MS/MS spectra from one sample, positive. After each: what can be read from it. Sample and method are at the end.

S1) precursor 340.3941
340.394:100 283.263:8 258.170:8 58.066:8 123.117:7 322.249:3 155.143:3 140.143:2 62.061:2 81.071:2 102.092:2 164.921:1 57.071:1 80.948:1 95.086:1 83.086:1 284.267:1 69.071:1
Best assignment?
Small ions: 140.143 C9H18N+, 102.092 C5H12NO+, 95.086 C7H11+, 83.086 C6H11+, 81.071 C6H9+, 69.071 C5H9+, 62.061 C2H8NO+, 58.066 C3H8N+, 57.071 C4H9+. The spectrum may be mixed. RT 5.1 min. Collision energy 27.5.

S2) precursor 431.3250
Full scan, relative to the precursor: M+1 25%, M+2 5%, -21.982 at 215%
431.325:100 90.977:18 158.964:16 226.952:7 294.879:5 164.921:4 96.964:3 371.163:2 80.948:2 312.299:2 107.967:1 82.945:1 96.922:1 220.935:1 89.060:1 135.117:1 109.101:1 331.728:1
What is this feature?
Ion formula C24H44N2NaO3+; adduct and structure open. This ion alone may not settle the call. RT 5.1 min. Collision energy 27.5.

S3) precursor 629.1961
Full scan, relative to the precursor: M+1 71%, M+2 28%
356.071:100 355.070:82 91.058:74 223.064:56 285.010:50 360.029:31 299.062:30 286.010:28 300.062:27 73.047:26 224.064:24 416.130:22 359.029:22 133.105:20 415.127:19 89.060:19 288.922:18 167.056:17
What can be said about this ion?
Small ions: 89.060 C4H9O2+. RT 5.1 min. Collision energy 27.5.

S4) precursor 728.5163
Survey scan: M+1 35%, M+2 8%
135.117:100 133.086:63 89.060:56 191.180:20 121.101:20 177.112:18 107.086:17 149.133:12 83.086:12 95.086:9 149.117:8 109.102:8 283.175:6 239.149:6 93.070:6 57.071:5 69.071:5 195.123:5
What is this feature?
Best ion formula, uncertain: C36H74NO13+. The call may need more than this one scan. RT 5.1 min. Collision energy 27.5.
Peak formulas, by exact mass: 283.175 C12H27O7+ | 195.123 C8H19O5+ | 191.180 C14H23+ | 177.112 C8H17O4+ | 133.086 C6H13O3+ | 109.102 C8H13+ | 107.086 C8H11+ | 95.086 C7H11+ | 93.070 C7H9+ | 89.060 C4H9O2+ | 83.086 C6H11+ | 69.071 C5H9+ | 57.071 C4H9+
Structure candidates for C36H70O13 [M+NH4]+, most likely first: 12% CCCCCCCCCC(=O)OCCOCCOCCOCCOCCOCCOCCOCCOCCOCCOC(=O)CCCCC | 8% CCCCC(CC)C(=O)OCCOCCOCCOCCOCCOCCOCCOCCOCCOCCOC(=O)C(CC)CCCC | 4% CCCCCCCC(=O)OCCOCCOCCOCCOCCOCCOCCOCCOCCOCCOC(=O)C(CC)CCCC | 76% none of these

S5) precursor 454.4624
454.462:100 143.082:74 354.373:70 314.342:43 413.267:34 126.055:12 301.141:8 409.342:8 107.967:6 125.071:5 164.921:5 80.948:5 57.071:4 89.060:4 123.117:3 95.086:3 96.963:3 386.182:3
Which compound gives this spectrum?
Best ion formula, uncertain: C29H60NO2+. The spectrum may be mixed. RT 5.1 min. Collision energy 27.5.

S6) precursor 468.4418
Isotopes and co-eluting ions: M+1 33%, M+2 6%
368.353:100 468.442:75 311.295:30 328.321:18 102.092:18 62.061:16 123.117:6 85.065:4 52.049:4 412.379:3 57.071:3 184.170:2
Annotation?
Likely CCCCCCCCCCCCCCCCCC(=O)OCCN1C(C)(C)CC(O)CC1(C)C or a close isomer (C29H57NO3, [M+H]+). Class: Fatty Acyls. RT 5.2 min. Collision energy 27.5.
Peak formulas, by exact mass: 468.442 precursor | 368.353 C23H46NO2+ | 328.321 C20H42NO2+ | 311.295 C20H39O2+ | 102.092 C5H12NO+ | 85.065 C5H9O+ | 62.061 C2H8NO+
Structure candidates for C29H57NO3 [M+H]+, most likely first: 72% CCCCCCCCCCCCCCCCCC(=O)OCCN1C(C)(C)CC(O)CC1(C)C | 28% none of these

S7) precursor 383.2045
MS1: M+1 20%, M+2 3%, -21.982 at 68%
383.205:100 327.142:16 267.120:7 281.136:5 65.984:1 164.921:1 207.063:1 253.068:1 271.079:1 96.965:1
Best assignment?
Likely Tributyl citrate, CCCCOC(=O)CC(O)(CC(=O)OCCCC)C(=O)OCCCC (C18H32O7, [M+Na]+). RT 5.2 min. Collision energy 27.5.
Peak formulas, by exact mass: 383.205 precursor | 327.142 C14H24NaO7+ (C4H8 lost) | 281.136 C13H22NaO5+ | 207.063 C9H12NaO4+
Structure candidates for C18H32O7 [M+Na]+, most likely first: 88% Tributyl citrate, CCCCOC(=O)CC(O)(CC(=O)OCCCC)C(=O)OCCCC | 6% tris(2-methylpropyl) 2-hydroxypropane-1,2,3-tricarboxylate, CC(C)COC(=O)CC(O)(CC(=O)OCC(C)C)C(=O)OCC(C)C | 6% none of these

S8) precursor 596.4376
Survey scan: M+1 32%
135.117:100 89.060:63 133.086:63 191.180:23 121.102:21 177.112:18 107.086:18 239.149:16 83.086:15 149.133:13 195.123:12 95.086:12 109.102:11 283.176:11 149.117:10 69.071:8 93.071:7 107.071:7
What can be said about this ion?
Best ion formula, uncertain: C30H62NO10+. RT 5.2 min. Collision energy 27.5.
Peak formulas, by exact mass: 283.176 C12H27O7+ | 239.149 C10H23O6+ | 195.123 C8H19O5+ | 191.180 C14H23+ | 177.112 C8H17O4+ | 133.086 C6H13O3+ | 109.102 C8H13+ | 107.086 C8H11+ | 107.071 C4H11O3+ | 95.086 C7H11+ | 93.071 C7H9+ | 89.060 C4H9O2+ | 83.086 C6H11+ | 69.071 C5H9+

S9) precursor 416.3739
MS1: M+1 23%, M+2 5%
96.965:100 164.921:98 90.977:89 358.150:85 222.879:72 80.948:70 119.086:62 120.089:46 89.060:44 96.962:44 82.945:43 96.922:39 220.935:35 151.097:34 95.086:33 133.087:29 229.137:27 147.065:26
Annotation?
Best ion formula, uncertain: C24H50NO4+. Much of the strong signal is not assigned to this ion. RT 5.2 min. Collision energy 27.5.

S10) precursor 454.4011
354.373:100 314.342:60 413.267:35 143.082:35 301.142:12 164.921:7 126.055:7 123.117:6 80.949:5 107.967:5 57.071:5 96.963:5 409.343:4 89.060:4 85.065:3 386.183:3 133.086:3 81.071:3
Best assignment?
Small ions: 143.082 C6H11N2O2+, 126.055 C6H8NO2+. The spectrum may be mixed. RT 5.2 min. Collision energy 27.5.

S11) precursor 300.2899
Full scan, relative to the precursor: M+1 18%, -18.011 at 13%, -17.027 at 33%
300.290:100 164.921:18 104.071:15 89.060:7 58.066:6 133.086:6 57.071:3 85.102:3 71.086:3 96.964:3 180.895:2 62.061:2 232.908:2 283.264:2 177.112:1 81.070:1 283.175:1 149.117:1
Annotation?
Ion formula C18H38NO2+; adduct and structure open. RT 5.2 min. Collision energy 27.5.
Peak formulas, by exact mass: 300.290 precursor | 283.264 C18H35O2+ (NH3 lost) | 104.071 C4H10NO2+ | 85.102 C6H13+ | 81.070 C6H9+ | 71.086 C5H11+ | 62.061 C2H8NO+ | 58.066 C3H8N+ | 57.071 C4H9+

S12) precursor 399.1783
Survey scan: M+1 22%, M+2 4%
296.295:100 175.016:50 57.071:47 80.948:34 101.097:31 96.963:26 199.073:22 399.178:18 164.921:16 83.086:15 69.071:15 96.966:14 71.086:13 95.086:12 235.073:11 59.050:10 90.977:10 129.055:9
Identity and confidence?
Ion formula C18H32KO7+; adduct and structure open. This ion alone may not settle the call. RT 5.2 min. Collision energy 27.5.
Peak formulas, by exact mass: 399.178 precursor | 199.073 C8H16KO3+ | 175.016 C8H8KO2+ | 129.055 C6H9O3+ | 101.097 C6H13O+ | 95.086 C7H11+ | 83.086 C6H11+ | 71.086 C5H11+ | 69.071 C5H9+ | 59.050 C3H7O+ | 57.071 C4H9+

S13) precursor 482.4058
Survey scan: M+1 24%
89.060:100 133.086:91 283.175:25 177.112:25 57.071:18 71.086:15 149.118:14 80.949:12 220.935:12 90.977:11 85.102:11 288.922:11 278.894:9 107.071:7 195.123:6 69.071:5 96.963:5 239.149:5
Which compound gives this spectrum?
C25H56NO7+; most likely C25H52O7 as [M+NH4]+. No structure assigned. RT 5.2 min. Collision energy 27.5.
Peak formulas, by exact mass: 283.175 C12H27O7+ | 239.149 C10H23O6+ | 195.123 C8H19O5+ | 107.071 C4H11O3+ | 85.102 C6H13+ | 71.086 C5H11+ | 69.071 C5H9+ | 57.071 C4H9+
Structure candidates for C25H52O7 [M+NH4]+, most likely first: 14% CCCCCCCCCCCCCOCCOCCOCCOCCOCCOCCO | 8% CCCCCCCCCCCC(C)OCCOCCOCCOCCOCCOCCO (in silico) | 78% none of these

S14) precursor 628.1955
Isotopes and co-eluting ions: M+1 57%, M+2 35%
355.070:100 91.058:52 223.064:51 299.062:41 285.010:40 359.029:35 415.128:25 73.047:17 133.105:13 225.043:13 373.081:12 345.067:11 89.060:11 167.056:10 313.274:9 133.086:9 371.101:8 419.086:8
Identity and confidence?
Reads as siloxane background ion. RT 5.3 min. Collision energy 27.5.

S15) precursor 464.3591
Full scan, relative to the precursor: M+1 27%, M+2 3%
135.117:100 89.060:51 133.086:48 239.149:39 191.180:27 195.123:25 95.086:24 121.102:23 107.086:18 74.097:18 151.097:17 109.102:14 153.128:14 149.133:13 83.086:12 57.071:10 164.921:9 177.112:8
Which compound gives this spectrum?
Best ion formula, uncertain: C24H50NO7+. The call may need more than this one scan. RT 5.3 min. Collision energy 27.5.
Peak formulas, by exact mass: 239.149 C10H23O6+ | 195.123 C8H19O5+ | 191.180 C14H23+ | 153.128 C10H17O+ | 151.097 C6H15O4+ | 109.102 C8H13+ | 107.086 C8H11+ | 95.086 C7H11+ | 83.086 C6H11+ | 57.071 C4H9+
Structure candidates for C24H46O7 [M+NH4]+, most likely first: 48% Tetraethylene glycol di(2-ethylhexanoate), CCCCC(CC)C(=O)OCCOCCOCCOCCOC(=O)C(CC)CCCC | 3% 2-[2-[2-(2-octanoyloxyethoxy)ethoxy]ethoxy]ethyl octanoate, CCCCCCCC(=O)OCCOCCOCCOCCOC(=O)CCCCCCC | 49% none of these

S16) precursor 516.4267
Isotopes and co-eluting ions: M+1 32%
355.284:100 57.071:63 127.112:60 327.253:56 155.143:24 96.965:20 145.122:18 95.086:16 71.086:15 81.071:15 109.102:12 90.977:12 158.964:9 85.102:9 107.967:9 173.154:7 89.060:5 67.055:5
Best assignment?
Ion formula C29H58NO6+; adduct and structure open. Class: Glycerolipids. RT 5.3 min. Collision energy 27.5.
Peak formulas, by exact mass: 327.253 C19H35O4+ | 173.154 C10H21O2+ | 155.143 C10H19O+ | 145.122 C8H17O2+ | 127.112 C8H15O+ | 109.102 C8H13+ | 95.086 C7H11+ | 85.102 C6H13+ | 81.071 C6H9+ | 71.086 C5H11+ | 67.055 C5H7+ | 57.071 C4H9+

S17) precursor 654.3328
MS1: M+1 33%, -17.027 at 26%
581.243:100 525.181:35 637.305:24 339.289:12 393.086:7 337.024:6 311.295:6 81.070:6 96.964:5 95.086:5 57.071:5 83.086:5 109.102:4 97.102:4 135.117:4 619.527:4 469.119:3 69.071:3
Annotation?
Best ion formula, uncertain: C33H54NO8P2+. RT 5.3 min. Collision energy 27.5.
Peak formulas, by exact mass: 581.243 C29H43O8P2+ (C4H11N lost) | 525.181 C25H35O8P2+ | 337.024 C11H15O8P2+ | 109.102 C8H13+ | 97.102 C7H13+ | 95.086 C7H11+ | 83.086 C6H11+ | 81.070 C6H9+ | 57.071 C4H9+
Structure candidates for C33H50O8P2 [M+NH4]+, most likely first: 28% CC(C)(C)c1ccc(OP2(=O)OCC3(CO2)COP(=O)(Oc2ccc(C(C)(C)C)cc2C(C)(C)C)OC3)c(C(C)(C)C)c1 | 72% none of these

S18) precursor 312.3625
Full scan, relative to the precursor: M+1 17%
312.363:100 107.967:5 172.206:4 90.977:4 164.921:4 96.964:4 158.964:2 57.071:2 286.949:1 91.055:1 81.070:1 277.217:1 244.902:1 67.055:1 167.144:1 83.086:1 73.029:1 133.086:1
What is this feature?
Best ion formula, uncertain: C21H46N+. The call may need more than this one scan. RT 5.3 min. Collision energy 27.5.

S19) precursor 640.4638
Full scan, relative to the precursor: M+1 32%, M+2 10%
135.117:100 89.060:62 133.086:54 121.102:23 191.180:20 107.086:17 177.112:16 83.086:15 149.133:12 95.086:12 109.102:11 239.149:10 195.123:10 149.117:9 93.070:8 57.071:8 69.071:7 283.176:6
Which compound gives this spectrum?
Best ion formula, uncertain: C32H66NO11+. The call may need more than this one scan. RT 5.4 min. Collision energy 27.5.
Peak formulas, by exact mass: 283.176 C12H27O7+ | 195.123 C8H19O5+ | 191.180 C14H23+ | 177.112 C8H17O4+ | 133.086 C6H13O3+ | 109.102 C8H13+ | 107.086 C8H11+ | 95.086 C7H11+ | 93.070 C7H9+ | 89.060 C4H9O2+ | 83.086 C6H11+ | 69.071 C5H9+ | 57.071 C4H9+

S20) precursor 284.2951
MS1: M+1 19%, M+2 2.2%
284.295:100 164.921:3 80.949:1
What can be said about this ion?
Best ion formula, uncertain: C18H38NO+. This scan alone may not settle the call. RT 5.4 min. Collision energy 27.5.

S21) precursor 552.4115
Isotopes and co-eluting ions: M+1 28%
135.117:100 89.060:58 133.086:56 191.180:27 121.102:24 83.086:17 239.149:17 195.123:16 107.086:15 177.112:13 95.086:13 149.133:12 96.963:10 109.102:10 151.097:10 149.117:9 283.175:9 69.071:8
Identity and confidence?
Best ion formula, uncertain: C28H58NO9+. RT 5.4 min. Collision energy 27.5.
Peak formulas, by exact mass: 239.149 C10H23O6+ | 195.123 C8H19O5+ | 191.180 C14H23+ | 177.112 C8H17O4+ | 151.097 C6H15O4+ | 133.086 C6H13O3+ | 109.102 C8H13+ | 107.086 C8H11+ | 95.086 C7H11+ | 89.060 C4H9O2+ | 83.086 C6H11+ | 69.071 C5H9+

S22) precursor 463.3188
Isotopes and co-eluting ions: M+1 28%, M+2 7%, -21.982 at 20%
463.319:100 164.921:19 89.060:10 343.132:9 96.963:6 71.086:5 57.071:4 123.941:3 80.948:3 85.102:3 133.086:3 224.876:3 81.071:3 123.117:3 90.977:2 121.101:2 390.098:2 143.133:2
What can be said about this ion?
Small ions: 133.086 C6H13O3+, 89.060 C4H9O2+, 85.102 C6H13+, 81.071 C6H9+, 71.086 C5H11+. RT 5.4 min. Collision energy 27.5.

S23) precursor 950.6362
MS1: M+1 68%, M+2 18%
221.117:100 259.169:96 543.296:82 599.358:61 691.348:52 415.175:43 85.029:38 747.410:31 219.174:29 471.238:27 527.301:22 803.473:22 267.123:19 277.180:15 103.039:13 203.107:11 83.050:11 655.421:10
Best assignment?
Small ions: 103.039 C4H7O3+, 85.029 C4H5O2+, 83.050 C5H7O+. RT 5.4 min. Collision energy 27.5.

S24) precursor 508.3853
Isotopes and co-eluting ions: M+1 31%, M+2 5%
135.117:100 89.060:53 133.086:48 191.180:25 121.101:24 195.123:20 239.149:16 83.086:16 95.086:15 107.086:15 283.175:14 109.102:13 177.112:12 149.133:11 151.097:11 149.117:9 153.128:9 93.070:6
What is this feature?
C26H54NO8+; most likely C26H50O8 as [M+NH4]+. No structure assigned. RT 5.4 min. Collision energy 27.5.
Peak formulas, by exact mass: 239.149 C10H23O6+ | 195.123 C8H19O5+ | 191.180 C14H23+ | 177.112 C8H17O4+ | 153.128 C10H17O+ | 151.097 C6H15O4+ | 133.086 C6H13O3+ | 109.102 C8H13+ | 107.086 C8H11+ | 95.086 C7H11+ | 93.070 C7H9+ | 89.060 C4H9O2+ | 83.086 C6H11+

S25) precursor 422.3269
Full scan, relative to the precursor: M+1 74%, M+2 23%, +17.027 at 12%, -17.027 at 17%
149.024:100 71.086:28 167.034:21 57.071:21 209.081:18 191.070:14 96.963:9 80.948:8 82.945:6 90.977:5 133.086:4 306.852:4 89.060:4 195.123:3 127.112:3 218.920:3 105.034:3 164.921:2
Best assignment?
Small ions: 71.086 C5H11+, 57.071 C4H9+. RT 5.5 min. Collision energy 27.5.

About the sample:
Species: Homo sapiens
Instrument: Thermo Q Exactive Orbitrap
Study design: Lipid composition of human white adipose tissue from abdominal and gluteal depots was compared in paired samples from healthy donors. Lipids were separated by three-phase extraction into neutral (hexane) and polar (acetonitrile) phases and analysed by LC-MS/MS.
Material: adipose tissue
Clinical group: healthy
Extract: hexane phase (neutral lipids)
Run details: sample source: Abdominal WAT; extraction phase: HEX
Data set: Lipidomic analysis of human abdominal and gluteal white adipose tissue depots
